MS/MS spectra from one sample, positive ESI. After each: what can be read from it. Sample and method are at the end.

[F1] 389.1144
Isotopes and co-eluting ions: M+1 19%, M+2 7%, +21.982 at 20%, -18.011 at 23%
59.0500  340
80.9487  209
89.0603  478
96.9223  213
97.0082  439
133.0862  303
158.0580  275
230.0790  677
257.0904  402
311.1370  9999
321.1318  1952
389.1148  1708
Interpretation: Tentatively COC(=O)C(NC(=O)Cc1ccccc1)C1NC(C(=O)O)C(C)(C)S1 (C17H22N2O5S, [M+Na]+). Another ion of the same compound would help confirm this. Confidence 0.67. Retention time: 54 s. CE 27.5.
Peak assignments: 389.1148 = C17H22N2NaO5S+ (precursor); 311.1370 = C16H20N2NaO3+ (CH2O2S lost); 257.0904 = C12H14N2NaO3+ (C5H8O2S lost); 230.0790 = C11H13NNaO3+ (C6H9NO2S lost); 97.0082 = C3H6NaS+

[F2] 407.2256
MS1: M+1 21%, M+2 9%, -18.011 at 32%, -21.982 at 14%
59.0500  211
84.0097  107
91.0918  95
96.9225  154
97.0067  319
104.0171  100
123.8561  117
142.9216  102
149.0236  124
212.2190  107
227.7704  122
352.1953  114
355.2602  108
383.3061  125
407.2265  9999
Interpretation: Ion formula probably C17H36NaO9+. Another ion of the same compound would help confirm this. Retention time: 55 s. CE 27.5.

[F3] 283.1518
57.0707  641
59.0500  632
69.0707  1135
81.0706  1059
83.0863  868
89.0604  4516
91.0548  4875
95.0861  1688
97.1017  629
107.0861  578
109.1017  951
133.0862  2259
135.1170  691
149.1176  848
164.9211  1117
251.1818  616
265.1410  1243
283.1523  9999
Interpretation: Ion formula probably C13H24NaO5+. This scan alone may not settle the call. Confidence 0.76. The spectrum may be mixed. Retention time: 57 s. CE 27.5.
Peak assignments: 283.1523 = C13H24NaO5+ (precursor); 265.1410 = C13H22NaO4+ (H2O lost); 149.1176 = C7H17O3+ (C6H7NaO2 lost); 135.1170 = C10H15+ (C3H9NaO5 lost); 133.0862 = C6H13O3+ (C7H11NaO2 lost); 109.1017 = C8H13+ (C5H11NaO5 lost); 107.0861 = C8H11+ (C5H13NaO5 lost); 97.1017 = C7H13+ (C6H11NaO5 lost); 95.0861 = C7H11+ (C6H13NaO5 lost); 91.0548 = C7H7+ (C6H17NaO5 lost); 89.0604 = C4H9O2+ (C9H15NaO3 lost); 83.0863 = C6H11+; 81.0706 = C6H9+; 69.0707 = C5H9+; 59.0500 = C3H7O+; 57.0707 = C4H9+

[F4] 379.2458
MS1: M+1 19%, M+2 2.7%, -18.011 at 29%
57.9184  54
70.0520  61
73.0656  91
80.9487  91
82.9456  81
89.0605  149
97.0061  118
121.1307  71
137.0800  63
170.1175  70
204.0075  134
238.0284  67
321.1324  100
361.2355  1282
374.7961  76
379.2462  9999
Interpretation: Mass differences fit H2O to 361.2355. Fragments with one fitting formula: 170.1175 C9H16NO2+. Retention time: 58 s. CE 27.5.

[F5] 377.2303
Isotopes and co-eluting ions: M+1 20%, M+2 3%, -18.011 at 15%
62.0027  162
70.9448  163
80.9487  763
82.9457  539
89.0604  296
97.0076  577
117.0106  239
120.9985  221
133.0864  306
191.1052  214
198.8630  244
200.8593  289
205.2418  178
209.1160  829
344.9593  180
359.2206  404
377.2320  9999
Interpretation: Mass differences fit H2O to 359.2206. Fragments with one fitting formula: 133.0864 C6H13O3+. Commonly read as 133.0864 (polyethylene glycol unit), though other structures fit. Retention time: 59 s. CE 27.5.

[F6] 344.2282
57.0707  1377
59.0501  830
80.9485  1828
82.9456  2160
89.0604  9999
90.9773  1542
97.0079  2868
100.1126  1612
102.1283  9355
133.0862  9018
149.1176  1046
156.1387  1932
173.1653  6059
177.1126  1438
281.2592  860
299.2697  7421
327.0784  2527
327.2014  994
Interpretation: Ion formula probably C14H34NO8+. Confidence 0.90. The spectrum may be mixed. Retention time: 59 s. CE 27.5.
Peak assignments: 327.2014 = C14H31O8+ (NH3 lost); 177.1126 = C8H17O4+ (C6H17NO4 lost); 156.1387 = C9H18NO+ (C5H16O7 lost); 149.1176 = C7H17O3+ (C7H17NO5 lost); 133.0862 = C6H13O3+; 89.0604 = C4H9O2+; 59.0501 = C3H7O+; 57.0707 = C4H9+

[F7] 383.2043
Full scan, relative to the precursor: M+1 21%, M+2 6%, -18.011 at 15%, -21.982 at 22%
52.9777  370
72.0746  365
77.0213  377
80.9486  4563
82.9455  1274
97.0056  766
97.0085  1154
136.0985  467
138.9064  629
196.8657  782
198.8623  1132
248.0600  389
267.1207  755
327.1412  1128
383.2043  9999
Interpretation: Ion formula probably C18H32NaO7+. This spectrum alone may not be enough to confirm it. Retention time: 62 s. CE 27.5.

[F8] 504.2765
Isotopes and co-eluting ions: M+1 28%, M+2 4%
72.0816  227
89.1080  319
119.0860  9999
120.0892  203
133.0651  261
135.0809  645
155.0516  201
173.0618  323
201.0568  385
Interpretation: Fragments with one fitting formula: 135.0809 C9H11O+, 119.0860 C9H11+. Retention time: 64 s. CE 27.5.

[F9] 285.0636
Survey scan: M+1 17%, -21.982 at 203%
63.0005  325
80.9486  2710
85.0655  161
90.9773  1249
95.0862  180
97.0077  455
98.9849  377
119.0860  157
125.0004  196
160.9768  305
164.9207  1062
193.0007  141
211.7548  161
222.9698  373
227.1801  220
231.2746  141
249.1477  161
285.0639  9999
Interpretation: Composition C16H10N2NaO2+; not identified further. Another ion of the same compound would help confirm this. Retention time: 64 s. CE 27.5.

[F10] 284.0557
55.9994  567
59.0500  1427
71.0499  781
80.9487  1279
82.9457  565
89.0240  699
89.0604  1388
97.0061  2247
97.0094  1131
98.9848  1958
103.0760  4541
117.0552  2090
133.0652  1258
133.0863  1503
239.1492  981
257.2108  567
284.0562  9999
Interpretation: Fragments with one fitting formula: 133.0863 C6H13O3+, 117.0552 C5H9O3+, 103.0760 C5H11O2+, 89.0604 C4H9O2+, 89.0240 C3H5O3+. Commonly read as 133.0863 (polyethylene glycol unit), 89.0604 (polyethylene glycol unit), though other structures fit. The spectrum may be mixed. Retention time: 66 s. CE 27.5.

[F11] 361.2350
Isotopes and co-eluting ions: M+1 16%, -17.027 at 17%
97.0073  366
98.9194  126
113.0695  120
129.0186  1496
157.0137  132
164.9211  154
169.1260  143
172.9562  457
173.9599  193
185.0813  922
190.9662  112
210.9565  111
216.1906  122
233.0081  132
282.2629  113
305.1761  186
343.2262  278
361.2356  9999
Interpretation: Ion formula probably C20H34NaO4+. Another ion of the same compound would help confirm this. Confidence 0.82. Retention time: 66 s. CE 27.5.
Peak assignments: 361.2356 = C20H34NaO4+ (precursor); 343.2262 = C20H32NaO3+ (H2O lost); 185.0813 = C9H13O4+ (C11H21Na lost); 129.0186 = C5H5O4+

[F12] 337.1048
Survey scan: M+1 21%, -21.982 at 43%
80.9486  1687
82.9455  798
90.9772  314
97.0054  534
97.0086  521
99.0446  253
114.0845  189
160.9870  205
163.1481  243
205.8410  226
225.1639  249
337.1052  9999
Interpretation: Ion formula probably C18H18NaO5+. Another ion of the same compound would help confirm this. Retention time: 68 s. CE 27.5.

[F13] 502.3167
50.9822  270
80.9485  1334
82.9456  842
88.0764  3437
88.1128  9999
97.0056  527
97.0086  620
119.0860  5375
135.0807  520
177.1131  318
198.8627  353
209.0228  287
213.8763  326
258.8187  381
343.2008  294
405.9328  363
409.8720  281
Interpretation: Tentative formulas, best first: C29H44NO6+ (55% of fragment height). Assuming C29H44NO6+: assigned ions: 135.0807 C9H11O+, 119.0860 C9H11+. Retention time: 69 s. CE 27.5.

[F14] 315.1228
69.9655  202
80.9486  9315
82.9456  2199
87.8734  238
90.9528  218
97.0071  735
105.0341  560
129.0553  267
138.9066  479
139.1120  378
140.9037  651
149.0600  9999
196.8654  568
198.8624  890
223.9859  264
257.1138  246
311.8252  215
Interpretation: Tentatively Diethylene glycol dibenzoate, O=C(OCCOCCOC(=O)c1ccccc1)c1ccccc1 (C18H18O5, [M+H]+). The spectrum may be mixed. Retention time: 70 s. CE 27.5.

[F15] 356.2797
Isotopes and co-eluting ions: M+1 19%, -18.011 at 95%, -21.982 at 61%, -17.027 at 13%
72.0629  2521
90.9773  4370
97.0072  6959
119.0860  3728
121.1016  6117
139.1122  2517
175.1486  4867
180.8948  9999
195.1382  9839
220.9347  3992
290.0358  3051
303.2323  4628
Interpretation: Ion formula probably C20H38NO4+. This scan alone may not settle the call. Confidence 0.73. Retention time: 73 s. CE 27.5.
Peak assignments: 303.2323 = C20H31O2+ (2 H2O + NH3 lost); 195.1382 = C12H19O2+ (C8H19NO2 lost); 175.1486 = C13H19+ (C7H19NO4 lost); 139.1122 = C9H15O+; 121.1016 = C9H13+; 119.0860 = C9H11+

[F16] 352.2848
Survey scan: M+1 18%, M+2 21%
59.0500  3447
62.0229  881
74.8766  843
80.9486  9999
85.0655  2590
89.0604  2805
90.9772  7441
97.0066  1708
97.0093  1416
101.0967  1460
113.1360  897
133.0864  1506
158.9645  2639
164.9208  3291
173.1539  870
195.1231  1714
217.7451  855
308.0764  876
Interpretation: Fragments with one fitting formula: 173.1539 C10H21O2+, 133.0864 C6H13O3+, 101.0967 C6H13O+, 89.0604 C4H9O2+. Commonly read as 133.0864 (polyethylene glycol unit), 89.0604 (polyethylene glycol unit), though other structures fit. Retention time: 75 s. CE 27.5.

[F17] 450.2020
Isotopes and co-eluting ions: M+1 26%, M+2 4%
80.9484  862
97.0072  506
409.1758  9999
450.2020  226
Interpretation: Unassigned. Retention time: 77 s. CE 27.5.

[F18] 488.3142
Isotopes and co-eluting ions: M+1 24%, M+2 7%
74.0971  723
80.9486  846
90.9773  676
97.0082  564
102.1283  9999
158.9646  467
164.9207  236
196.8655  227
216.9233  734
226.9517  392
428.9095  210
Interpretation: Fragments with one fitting formula: 102.1283 C6H16N+. Tentative formulas, best first: C25H47NO6P+ (31% of fragment height). Retention time: 77 s. CE 27.5.

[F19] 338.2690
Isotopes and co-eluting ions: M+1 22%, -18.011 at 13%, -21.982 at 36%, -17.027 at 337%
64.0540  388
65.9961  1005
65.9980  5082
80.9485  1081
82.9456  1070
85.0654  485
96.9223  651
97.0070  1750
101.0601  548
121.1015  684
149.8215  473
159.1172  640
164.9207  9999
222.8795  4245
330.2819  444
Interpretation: Composition C20H36NO3+; not identified further. Another ion of the same compound would help confirm this. Much of the strong signal is not assigned to this ion. Retention time: 78 s. CE 27.5.

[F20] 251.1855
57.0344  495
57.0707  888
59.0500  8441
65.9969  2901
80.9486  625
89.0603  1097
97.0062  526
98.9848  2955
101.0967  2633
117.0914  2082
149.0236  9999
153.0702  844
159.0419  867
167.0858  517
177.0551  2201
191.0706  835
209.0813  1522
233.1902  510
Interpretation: Ion formula probably C12H27O5+. This scan alone may not settle the call. The spectrum may be mixed. Retention time: 79 s. CE 27.5.

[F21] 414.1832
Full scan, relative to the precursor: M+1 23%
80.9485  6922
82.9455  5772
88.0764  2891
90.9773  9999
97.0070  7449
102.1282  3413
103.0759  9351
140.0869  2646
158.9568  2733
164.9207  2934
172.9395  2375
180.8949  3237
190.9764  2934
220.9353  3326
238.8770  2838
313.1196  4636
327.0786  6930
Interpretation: Fragments with one fitting formula: 103.0759 C5H11O2+, 102.1282 C6H16N+, 88.0764 C4H10NO+. Retention time: 80 s. CE 27.5.

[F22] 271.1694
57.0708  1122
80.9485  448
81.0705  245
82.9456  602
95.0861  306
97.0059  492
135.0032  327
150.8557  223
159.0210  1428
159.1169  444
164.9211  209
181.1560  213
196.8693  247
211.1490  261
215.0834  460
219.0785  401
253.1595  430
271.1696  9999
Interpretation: Ion formula probably C18H23O2+. This scan alone may not settle the call. The spectrum may be mixed. Retention time: 80 s. CE 27.5.

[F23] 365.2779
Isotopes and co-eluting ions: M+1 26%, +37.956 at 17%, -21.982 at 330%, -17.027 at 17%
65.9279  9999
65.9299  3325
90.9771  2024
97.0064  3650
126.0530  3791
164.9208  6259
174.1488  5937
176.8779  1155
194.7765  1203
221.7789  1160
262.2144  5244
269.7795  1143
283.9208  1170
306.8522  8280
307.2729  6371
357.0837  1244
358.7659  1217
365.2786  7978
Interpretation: Ion formula probably C19H38N2NaO3+. Much of the strong signal is not assigned to this ion. Retention time: 81 s. CE 27.5.

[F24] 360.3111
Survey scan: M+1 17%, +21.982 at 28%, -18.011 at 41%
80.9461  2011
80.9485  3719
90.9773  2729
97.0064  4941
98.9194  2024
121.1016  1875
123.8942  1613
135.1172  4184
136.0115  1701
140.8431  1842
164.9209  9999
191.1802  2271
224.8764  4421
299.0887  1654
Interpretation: Fragments with one fitting formula: 135.1172 C10H15+, 121.1016 C9H13+. Retention time: 83 s. CE 27.5.

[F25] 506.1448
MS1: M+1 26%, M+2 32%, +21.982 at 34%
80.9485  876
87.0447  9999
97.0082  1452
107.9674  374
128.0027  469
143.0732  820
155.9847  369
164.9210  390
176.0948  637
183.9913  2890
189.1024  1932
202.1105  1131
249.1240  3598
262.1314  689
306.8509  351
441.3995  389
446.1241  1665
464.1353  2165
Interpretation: Tentatively CC(=O)Nc1cc(N(CCOC(C)=O)CCOC(C)=O)ccc1N=Nc1ccc([N+](=O)[O-])cc1Cl (C22H24ClN5O7, [M+H]+). Confidence 0.66. Retention time: 87 s. CE 27.5.
Structure candidates for C22H24ClN5O7 [M+H]+, most likely first: 66% CC(=O)Nc1cc(N(CCOC(C)=O)CCOC(C)=O)ccc1N=Nc1ccc([N+](=O)[O-])cc1Cl; 34% something else
Peak assignments: 464.1353 = C20H23ClN5O6+ (C2H2O lost); 446.1241 = C20H21ClN5O5+ (C2H4O2 lost); 249.1240 = C13H17N2O3+; 202.1105 = C9H17ClN3+; 189.1024 = C11H13N2O+; 183.9913 = C6H3ClN3O2+; 176.0948 = C7H15ClN3+; 87.0447 = C4H7O2+

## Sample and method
Sample origin: Homo sapiens
Acquired on: Thermo Q Exactive Orbitrap
Sample: extract: ACN phase; material: Adipocyte spheroids; treatment: adipogenic differentiation cocktail; time: day 0; method: ACN phase; reversed phase C18; positive mode; strain: TERT-hWA
Project: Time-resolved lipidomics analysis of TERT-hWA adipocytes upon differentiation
